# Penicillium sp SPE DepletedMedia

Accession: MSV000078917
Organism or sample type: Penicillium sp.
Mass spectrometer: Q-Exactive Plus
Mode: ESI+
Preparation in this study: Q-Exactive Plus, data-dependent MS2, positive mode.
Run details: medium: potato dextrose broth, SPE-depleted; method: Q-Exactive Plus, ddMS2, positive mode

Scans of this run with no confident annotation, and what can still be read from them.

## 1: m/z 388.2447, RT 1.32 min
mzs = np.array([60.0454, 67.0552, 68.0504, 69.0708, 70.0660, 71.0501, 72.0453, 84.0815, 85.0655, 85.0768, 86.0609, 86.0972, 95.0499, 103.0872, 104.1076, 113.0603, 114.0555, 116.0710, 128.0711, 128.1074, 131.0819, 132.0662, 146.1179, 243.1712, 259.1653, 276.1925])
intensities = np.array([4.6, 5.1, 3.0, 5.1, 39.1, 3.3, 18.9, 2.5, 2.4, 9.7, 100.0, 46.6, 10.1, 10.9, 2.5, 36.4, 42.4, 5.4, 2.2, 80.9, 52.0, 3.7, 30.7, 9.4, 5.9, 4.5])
Fragments with one fitting formula: 146.1179 C7H16NO2+, 131.0819 C5H11N2O2+, 128.1074 C7H14NO+, 116.0710 C5H10NO2+, 114.0555 C5H8NO2+, 113.0603 C6H9O2+, 103.0872 C4H11N2O+, 95.0499 C6H7O+, 85.0768 C4H9N2+.

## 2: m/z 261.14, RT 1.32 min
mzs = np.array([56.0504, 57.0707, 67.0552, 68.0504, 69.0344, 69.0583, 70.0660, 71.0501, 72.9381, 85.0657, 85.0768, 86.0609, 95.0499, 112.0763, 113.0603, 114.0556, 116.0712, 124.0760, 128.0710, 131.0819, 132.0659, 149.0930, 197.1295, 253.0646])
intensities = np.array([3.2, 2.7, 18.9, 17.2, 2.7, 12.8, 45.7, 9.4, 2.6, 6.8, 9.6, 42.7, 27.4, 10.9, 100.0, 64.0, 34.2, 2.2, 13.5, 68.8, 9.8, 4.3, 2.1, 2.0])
Fragments with one fitting formula: 131.0819 C5H11N2O2+, 128.0710 C6H10NO2+, 116.0712 C5H10NO2+, 114.0556 C5H8NO2+, 112.0763 C6H10NO+.

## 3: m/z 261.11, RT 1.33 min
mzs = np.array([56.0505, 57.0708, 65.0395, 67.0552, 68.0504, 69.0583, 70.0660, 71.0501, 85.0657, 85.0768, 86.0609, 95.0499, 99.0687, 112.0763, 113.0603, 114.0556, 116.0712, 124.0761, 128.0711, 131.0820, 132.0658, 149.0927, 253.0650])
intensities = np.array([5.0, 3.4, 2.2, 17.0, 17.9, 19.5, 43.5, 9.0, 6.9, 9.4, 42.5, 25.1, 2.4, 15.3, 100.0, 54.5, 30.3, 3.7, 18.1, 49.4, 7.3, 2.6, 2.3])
Fragments with one fitting formula: 132.0658 C5H10NO3+, 131.0820 C5H11N2O2+, 128.0711 C6H10NO2+, 116.0712 C5H10NO2+, 114.0556 C5H8NO2+, 113.0603 C6H9O2+, 112.0763 C6H10NO+, 95.0499 C6H7O+, 85.0768 C4H9N2+.

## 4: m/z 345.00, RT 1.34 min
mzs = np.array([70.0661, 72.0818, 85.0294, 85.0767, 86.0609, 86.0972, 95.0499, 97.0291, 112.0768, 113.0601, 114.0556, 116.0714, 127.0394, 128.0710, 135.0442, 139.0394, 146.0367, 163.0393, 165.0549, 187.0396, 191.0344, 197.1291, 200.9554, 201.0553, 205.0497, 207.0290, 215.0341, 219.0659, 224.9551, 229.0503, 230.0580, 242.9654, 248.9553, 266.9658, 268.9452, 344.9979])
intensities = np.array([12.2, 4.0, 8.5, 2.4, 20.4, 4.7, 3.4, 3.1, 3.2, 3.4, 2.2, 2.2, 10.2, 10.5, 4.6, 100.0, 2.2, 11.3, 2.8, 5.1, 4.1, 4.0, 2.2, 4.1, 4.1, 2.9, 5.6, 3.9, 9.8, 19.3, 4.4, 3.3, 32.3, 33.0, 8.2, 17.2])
Fragments with one fitting formula: 139.0394 C7H7O3+, 128.0710 C6H10NO2+, 127.0394 C6H7O3+.

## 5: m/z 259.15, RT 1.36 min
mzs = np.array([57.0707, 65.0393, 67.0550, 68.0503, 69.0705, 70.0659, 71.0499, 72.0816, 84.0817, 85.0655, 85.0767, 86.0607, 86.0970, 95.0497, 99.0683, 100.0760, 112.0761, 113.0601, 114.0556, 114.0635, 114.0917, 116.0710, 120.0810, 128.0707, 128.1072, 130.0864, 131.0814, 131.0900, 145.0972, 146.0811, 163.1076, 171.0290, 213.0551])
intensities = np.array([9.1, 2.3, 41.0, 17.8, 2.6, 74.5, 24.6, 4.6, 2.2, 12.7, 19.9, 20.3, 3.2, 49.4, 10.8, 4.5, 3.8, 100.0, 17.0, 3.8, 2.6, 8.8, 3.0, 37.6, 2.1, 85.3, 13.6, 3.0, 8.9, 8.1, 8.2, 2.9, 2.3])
Fragments with one fitting formula: 114.0556 C5H8NO2+, 95.0497 C6H7O+, 86.0607 C4H8NO+, 85.0767 C4H9N2+, 85.0655 C5H9O+.

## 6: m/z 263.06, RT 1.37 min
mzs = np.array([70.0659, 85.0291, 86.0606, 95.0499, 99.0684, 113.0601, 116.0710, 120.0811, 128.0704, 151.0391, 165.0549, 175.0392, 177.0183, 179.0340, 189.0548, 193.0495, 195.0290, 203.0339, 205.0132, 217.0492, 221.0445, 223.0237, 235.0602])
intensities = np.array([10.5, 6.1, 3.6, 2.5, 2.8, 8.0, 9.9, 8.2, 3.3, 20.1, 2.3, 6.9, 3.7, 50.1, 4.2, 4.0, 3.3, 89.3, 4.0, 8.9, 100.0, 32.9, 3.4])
Fragments with one fitting formula: 120.0811 C8H10N+, 113.0601 C6H9O2+, 85.0291 C4H5O2+.

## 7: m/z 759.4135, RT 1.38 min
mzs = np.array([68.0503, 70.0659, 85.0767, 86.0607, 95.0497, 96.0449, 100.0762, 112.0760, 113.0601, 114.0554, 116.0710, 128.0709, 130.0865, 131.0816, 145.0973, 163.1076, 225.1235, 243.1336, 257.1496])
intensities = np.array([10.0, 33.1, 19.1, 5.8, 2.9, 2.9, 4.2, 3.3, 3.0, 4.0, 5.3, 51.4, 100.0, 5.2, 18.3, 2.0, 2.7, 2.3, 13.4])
Fragments with one fitting formula: 145.0973 C6H13N2O2+, 131.0816 C5H11N2O2+, 130.0865 C6H12NO2+, 128.0709 C6H10NO2+, 116.0710 C5H10NO2+, 86.0607 C4H8NO+, 85.0767 C4H9N2+.

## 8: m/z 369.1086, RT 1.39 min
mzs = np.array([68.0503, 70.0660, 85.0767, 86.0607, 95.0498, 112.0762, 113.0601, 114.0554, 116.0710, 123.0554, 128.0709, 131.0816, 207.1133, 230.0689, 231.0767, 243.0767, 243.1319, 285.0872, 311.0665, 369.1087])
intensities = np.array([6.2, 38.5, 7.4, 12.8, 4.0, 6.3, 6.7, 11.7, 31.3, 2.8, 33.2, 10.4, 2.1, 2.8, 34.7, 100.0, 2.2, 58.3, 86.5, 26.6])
Fragments with one fitting formula: 131.0816 C5H11N2O2+, 128.0709 C6H10NO2+, 116.0710 C5H10NO2+, 114.0554 C5H8NO2+, 113.0601 C6H9O2+, 112.0762 C6H10NO+, 86.0607 C4H8NO+, 85.0767 C4H9N2+.

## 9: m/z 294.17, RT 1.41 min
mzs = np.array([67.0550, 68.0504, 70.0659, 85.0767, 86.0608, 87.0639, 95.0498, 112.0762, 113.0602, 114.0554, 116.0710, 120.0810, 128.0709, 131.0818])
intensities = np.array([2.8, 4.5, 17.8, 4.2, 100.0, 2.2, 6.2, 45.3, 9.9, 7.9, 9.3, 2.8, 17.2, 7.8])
Fragments with one fitting formula: 131.0818 C5H11N2O2+, 128.0709 C6H10NO2+, 116.0710 C5H10NO2+, 114.0554 C5H8NO2+, 113.0602 C6H9O2+, 112.0762 C6H10NO+, 95.0498 C6H7O+, 86.0608 C4H8NO+.

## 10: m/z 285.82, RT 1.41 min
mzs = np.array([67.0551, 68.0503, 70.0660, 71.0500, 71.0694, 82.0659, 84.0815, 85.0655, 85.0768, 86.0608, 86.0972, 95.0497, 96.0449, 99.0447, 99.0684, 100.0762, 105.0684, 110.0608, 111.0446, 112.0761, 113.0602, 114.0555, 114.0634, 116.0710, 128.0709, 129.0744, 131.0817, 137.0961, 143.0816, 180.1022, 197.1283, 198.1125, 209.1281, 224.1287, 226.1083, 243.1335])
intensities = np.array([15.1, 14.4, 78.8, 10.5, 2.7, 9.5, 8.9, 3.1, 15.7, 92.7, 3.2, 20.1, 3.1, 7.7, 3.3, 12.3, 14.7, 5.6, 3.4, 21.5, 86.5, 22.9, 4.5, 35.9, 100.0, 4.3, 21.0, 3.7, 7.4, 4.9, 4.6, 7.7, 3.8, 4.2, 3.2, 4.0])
Fragments with one fitting formula: 85.0768 C4H9N2+, 84.0815 C5H10N+, 82.0659 C5H8N+.

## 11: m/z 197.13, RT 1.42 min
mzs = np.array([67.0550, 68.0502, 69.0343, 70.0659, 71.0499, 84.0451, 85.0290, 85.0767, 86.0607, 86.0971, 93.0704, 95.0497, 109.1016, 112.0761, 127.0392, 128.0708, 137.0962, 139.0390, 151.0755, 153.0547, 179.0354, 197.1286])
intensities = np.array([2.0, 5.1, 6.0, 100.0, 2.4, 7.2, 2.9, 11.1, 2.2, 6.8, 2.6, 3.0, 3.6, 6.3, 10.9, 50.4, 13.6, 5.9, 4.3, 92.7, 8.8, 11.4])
Fragments with one fitting formula: 137.0962 C9H13O+, 128.0708 C6H10NO2+, 112.0761 C6H10NO+, 86.0971 C5H12N+, 85.0767 C4H9N2+, 84.0451 C4H6NO+.

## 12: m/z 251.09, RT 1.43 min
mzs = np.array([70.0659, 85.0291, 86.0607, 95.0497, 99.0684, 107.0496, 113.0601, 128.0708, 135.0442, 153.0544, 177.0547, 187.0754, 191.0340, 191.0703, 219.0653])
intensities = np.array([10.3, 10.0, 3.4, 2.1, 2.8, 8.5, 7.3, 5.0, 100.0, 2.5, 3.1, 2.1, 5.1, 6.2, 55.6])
Fragments with one fitting formula: 128.0708 C6H10NO2+, 113.0601 C6H9O2+, 107.0496 C7H7O+, 85.0291 C4H5O2+.

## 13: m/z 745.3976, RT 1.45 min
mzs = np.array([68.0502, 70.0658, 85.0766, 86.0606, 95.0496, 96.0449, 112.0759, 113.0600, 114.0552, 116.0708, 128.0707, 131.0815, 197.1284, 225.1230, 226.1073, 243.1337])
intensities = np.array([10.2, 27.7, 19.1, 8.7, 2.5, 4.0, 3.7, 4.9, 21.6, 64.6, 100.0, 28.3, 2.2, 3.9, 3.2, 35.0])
Fragments with one fitting formula: 128.0707 C6H10NO2+, 116.0708 C5H10NO2+, 114.0552 C5H8NO2+, 86.0606 C4H8NO+, 85.0766 C4H9N2+, 70.0658 C4H8N+, 68.0502 C4H6N+. Often a marker: 70.0658 (proline immonium); isomers are possible.

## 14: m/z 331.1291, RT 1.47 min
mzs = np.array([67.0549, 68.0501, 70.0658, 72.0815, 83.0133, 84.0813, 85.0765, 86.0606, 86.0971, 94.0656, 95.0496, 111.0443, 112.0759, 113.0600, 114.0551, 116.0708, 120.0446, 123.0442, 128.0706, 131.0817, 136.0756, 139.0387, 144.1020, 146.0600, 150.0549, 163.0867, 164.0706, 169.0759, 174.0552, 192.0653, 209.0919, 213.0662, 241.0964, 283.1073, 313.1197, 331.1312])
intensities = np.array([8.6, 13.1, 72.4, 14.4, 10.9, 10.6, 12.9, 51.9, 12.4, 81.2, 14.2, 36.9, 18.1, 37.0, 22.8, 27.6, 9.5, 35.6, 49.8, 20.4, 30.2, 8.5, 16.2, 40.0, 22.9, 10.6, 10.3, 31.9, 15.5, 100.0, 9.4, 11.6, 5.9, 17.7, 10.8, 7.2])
Fragments with one fitting formula: 144.1020 C7H14NO2+, 131.0817 C5H11N2O2+, 128.0706 C6H10NO2+, 123.0442 C7H7O2+, 116.0708 C5H10NO2+, 114.0551 C5H8NO2+, 113.0600 C6H9O2+, 112.0759 C6H10NO+, 111.0443 C6H7O2+, 95.0496 C6H7O+, 94.0656 C6H8N+, 86.0971 C5H12N+, 86.0606 C4H8NO+, 85.0765 C4H9N2+, 84.0813 C5H10N+, 83.0133 C4H3O2+, 72.0815 C4H10N+, 70.0658 C4H8N+, 68.0501 C4H6N+, 67.0549 C5H7+. Often a marker: 70.0658 (proline immonium); isomers are possible.

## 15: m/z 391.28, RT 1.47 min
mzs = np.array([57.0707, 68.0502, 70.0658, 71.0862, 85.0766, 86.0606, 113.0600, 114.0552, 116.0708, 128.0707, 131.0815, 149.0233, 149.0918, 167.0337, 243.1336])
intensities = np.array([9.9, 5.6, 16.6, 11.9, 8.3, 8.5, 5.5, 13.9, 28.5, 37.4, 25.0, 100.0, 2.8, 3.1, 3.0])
Fragments with one fitting formula: 131.0815 C5H11N2O2+, 128.0707 C6H10NO2+, 116.0708 C5H10NO2+, 114.0552 C5H8NO2+, 113.0600 C6H9O2+, 86.0606 C4H8NO+, 85.0766 C4H9N2+, 71.0862 C5H11+, 70.0658 C4H8N+, 68.0502 C4H6N+. Often a marker: 70.0658 (proline immonium); isomers are possible.
